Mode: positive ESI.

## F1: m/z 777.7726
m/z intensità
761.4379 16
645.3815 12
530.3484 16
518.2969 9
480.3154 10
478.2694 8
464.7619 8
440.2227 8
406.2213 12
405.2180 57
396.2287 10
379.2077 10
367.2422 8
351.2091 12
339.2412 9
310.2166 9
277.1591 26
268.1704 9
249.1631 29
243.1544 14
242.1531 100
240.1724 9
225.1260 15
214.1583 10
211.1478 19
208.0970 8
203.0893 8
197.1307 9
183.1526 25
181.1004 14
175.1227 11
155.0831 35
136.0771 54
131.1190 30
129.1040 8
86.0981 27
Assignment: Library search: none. No formula scored well. Small ions: 129.1040 C6H13N2O+, 86.0981 C5H12N+. Possible markers: 86.0981 (leucine or isoleucine immonium). It comes off at 4.1 min.

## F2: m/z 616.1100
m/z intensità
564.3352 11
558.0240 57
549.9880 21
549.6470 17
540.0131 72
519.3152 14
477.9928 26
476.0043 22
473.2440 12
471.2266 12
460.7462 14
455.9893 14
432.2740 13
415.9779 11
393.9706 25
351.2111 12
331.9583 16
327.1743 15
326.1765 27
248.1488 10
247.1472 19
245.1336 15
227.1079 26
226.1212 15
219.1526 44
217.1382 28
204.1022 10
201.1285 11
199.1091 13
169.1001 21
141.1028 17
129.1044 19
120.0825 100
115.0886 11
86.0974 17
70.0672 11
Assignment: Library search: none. No formula scored well. Small ions: 115.0886 C5H11N2O+, 86.0974 C5H12N+. Possible markers: 86.0974 (leucine or isoleucine immonium). It comes off at 4.2 min.

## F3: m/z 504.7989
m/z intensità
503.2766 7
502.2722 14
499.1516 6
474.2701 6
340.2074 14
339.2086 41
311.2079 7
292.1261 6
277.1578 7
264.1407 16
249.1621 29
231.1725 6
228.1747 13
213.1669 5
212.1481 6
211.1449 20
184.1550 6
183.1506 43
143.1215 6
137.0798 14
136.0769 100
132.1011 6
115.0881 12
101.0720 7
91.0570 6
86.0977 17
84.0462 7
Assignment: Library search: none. No formula scored well. Small ions: 115.0881 C5H11N2O+, 101.0720 C4H9N2O+, 86.0977 C5H12N+, 84.0462 C4H6NO+. Possible markers: 86.0977 (leucine or isoleucine immonium). It comes off at 4.3 min.

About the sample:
Species: Mus musculus
Acquired on: impact
This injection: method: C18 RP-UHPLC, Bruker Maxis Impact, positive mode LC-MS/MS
Keywords: GNPS, Metabolomics, mus musculus
Repository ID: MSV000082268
